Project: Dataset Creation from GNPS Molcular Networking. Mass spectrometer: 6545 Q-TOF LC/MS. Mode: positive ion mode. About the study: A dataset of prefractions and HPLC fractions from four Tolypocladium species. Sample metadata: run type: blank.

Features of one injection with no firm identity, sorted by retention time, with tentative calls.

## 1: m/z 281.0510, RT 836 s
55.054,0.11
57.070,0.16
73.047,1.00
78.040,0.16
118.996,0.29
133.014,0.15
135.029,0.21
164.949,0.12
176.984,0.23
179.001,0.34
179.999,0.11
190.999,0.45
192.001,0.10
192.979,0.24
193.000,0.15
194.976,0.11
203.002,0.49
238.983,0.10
Reads as siloxane background ion. This scan alone may not settle the call.

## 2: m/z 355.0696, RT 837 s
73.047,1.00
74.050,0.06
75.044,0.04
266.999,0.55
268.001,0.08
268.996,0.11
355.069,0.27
Reads as siloxane background ion.

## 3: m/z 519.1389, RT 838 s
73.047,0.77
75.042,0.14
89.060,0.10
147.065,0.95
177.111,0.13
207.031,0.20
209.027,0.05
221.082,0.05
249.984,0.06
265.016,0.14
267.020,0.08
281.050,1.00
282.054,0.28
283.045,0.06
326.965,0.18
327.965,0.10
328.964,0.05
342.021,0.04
Reads as siloxane background ion.

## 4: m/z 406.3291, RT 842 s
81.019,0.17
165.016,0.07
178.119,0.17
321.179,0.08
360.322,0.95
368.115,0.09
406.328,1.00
Ion formula probably C23H45NNaO3+. This ion alone may not settle the call.
Assigned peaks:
  360.322 = C22H43NNaO+ (loss of CH2O2)
  406.328 = C23H45NNaO3+ (precursor)

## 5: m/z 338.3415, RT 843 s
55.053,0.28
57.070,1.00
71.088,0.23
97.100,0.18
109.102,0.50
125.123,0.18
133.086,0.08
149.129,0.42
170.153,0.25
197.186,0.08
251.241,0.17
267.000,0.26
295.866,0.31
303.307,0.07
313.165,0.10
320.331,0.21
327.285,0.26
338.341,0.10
Ion formula probably C22H44NO+.

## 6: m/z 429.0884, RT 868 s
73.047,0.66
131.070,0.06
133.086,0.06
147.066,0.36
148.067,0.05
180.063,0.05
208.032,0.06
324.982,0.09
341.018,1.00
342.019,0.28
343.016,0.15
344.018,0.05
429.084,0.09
Reads as siloxane background ion.

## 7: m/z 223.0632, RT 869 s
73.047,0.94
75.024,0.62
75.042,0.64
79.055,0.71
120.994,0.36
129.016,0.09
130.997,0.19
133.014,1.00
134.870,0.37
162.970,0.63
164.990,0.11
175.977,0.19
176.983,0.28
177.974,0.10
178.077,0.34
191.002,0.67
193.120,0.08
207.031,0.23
[M+H]+ of C9H18S3, probably Trithioacetone, CC1(C)SC(C)(C)SC(C)(C)S1. Much of the strong signal is not assigned to this ion.

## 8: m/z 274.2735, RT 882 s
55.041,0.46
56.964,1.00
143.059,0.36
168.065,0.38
Ion formula probably C16H36NO2+. Much of the strong signal is not assigned to this ion.

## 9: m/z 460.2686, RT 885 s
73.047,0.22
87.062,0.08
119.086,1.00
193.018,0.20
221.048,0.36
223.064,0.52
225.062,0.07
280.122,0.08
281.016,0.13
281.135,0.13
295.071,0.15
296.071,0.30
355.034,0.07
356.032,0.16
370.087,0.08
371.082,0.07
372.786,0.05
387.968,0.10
Ion formula probably C26H38NO6+. This scan alone may not settle the call.
Assigned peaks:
  119.086 = C9H11+
  223.064 = C14H9NO2+•

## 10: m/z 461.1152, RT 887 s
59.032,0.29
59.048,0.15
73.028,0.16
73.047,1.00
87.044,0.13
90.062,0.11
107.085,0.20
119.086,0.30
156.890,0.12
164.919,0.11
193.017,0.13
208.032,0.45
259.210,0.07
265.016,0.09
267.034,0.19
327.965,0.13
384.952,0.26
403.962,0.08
Small ions: 119.086 C9H11+, 107.085 C8H11+, 87.044 C4H7O2+, 73.028 C3H5O2+, 59.048 C3H7O+.

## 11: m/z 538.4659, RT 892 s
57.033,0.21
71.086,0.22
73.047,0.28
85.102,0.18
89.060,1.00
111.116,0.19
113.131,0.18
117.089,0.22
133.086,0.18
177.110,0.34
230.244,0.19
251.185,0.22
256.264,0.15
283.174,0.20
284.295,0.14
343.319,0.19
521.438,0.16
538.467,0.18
Likely formula C29H60O7 ([M+NH4]+, ion C29H64NO7+).
Assigned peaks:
  57.033 = C3H5O+
  71.086 = C5H11+
  85.102 = C6H13+
  111.116 = C8H15+
  251.185 = C12H27O5+
  256.264 = C16H34NO+
  283.174 = C12H27O7+
  284.295 = C18H38NO+
  521.438 = C29H61O7+ (loss of NH3)
  538.467 = C29H64NO7+ (precursor)
Chance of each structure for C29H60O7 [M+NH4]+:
  CCCCCCCCCCCCCCCCCOCCOCCOCCOCCOCCOCCO: 0.29
  CCCCCCCCCCCCOCCOCCOCCOCCOCCOCCOCCCCC: 0.16
  CCCCCCCCCCOCCOCCOCCOCCOCCOCCOCCCCCCC: 0.04
  not listed: 0.51

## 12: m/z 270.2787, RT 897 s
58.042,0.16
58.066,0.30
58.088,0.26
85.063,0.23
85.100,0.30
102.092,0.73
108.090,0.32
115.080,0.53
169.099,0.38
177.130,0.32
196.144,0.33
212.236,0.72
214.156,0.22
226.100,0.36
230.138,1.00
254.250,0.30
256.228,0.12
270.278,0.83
Ion formula probably C17H36NO+. This scan alone may not settle the call. Much of the strong signal is not assigned to this ion.

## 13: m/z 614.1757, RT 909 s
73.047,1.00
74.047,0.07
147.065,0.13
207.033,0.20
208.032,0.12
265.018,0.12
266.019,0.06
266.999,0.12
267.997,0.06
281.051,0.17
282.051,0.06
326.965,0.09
Reads as siloxane background ion.

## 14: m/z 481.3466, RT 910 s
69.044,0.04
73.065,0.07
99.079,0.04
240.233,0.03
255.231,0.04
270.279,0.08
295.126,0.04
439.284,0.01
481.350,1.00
Ion formula probably C26H50NaO6+. This ion alone may not settle the call.

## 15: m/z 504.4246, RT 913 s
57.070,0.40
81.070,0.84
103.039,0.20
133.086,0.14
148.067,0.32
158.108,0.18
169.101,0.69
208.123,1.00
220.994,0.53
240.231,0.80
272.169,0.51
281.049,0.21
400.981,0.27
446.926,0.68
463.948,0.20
Small ions: 169.101 C13H13+, 133.086 C6H13O3+, 103.039 C4H7O3+, 81.070 C6H9+, 57.070 C4H9+.

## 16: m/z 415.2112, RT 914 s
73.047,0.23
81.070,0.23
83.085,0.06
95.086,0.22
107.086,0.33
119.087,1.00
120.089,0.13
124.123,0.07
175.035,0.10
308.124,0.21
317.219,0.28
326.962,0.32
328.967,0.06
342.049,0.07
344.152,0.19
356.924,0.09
Ion formula probably C24H31O6+. This scan alone may not settle the call.

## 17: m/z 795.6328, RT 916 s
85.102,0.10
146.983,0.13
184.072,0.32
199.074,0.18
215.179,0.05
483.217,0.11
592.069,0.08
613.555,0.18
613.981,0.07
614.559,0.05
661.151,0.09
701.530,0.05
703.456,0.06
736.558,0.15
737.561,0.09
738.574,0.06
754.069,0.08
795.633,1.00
Ion formula probably C44H89N2NaO6P+.

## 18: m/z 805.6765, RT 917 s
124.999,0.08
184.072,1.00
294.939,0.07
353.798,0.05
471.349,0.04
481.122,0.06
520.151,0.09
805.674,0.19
Likely the lipid PC O-37:1 (C45H90NO7P, [M+NH4]+).
Assigned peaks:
  124.999 = C4HN2O3+
  184.072 = C5H15NO4P+
  805.674 = C45H94N2O7P+ (precursor)

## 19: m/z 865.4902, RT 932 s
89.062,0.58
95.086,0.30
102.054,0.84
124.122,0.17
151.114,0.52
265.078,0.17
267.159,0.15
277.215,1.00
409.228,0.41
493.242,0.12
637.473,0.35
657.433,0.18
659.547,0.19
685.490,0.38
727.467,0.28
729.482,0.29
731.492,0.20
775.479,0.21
Small ions: 102.054 C4H8NO2+, 95.086 C7H11+.

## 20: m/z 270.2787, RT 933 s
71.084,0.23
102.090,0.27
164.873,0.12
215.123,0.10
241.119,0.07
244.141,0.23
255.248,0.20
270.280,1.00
Ion formula probably C17H36NO+. This scan alone may not settle the call.

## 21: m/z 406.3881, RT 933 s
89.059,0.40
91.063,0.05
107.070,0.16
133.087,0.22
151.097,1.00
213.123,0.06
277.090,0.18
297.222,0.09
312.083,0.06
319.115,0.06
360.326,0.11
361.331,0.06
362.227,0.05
[M+NH4]+ of C23H48O4; probably 2-[2-(2-heptadecoxyethoxy)ethoxy]ethanol, CCCCCCCCCCCCCCCCCOCCOCCOCCO or a near isomer.
Assigned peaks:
  107.070 = C4H11O3+
  151.097 = C6H15O4+
  361.331 = C21H45O4+ (loss of C2H7N)
Chance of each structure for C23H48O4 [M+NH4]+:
  2-[2-(2-heptadecoxyethoxy)ethoxy]ethanol, CCCCCCCCCCCCCCCCCOCCOCCOCCO: 0.72
  not listed: 0.28

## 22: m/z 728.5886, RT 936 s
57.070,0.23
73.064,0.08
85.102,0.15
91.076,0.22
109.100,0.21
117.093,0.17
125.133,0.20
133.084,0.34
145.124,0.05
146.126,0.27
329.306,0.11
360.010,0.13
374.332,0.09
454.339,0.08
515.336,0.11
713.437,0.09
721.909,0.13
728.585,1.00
Ion formula probably C38H82NO11+.

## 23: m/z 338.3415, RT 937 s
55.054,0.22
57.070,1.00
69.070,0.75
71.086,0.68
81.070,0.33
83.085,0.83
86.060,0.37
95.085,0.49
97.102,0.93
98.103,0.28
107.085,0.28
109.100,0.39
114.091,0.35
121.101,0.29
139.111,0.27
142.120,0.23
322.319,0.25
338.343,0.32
Tentatively the lipid FA 22:1 amide (C22H43NO, [M+H]+).
Assigned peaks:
  55.054 = C4H7+
  57.070 = C4H9+
  69.070 = C5H9+
  71.086 = C5H11+
  81.070 = C6H9+
  83.085 = C6H11+
  86.060 = C4H8NO+
  95.085 = C7H11+
  97.102 = C7H13+
  107.085 = C8H11+
  114.091 = C6H12NO+
  121.101 = C9H13+
  139.111 = C9H15O+
  338.343 = C22H44NO+ (precursor)

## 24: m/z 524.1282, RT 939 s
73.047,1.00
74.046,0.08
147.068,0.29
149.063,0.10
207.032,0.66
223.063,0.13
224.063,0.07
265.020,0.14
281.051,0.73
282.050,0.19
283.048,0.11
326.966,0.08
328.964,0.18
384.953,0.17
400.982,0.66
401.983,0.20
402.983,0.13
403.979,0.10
Reads as siloxane background ion.

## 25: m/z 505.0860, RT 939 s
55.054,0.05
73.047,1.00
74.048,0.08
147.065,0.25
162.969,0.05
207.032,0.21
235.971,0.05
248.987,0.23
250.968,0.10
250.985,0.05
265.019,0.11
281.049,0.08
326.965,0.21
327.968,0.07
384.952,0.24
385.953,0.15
Reads as siloxane background ion.
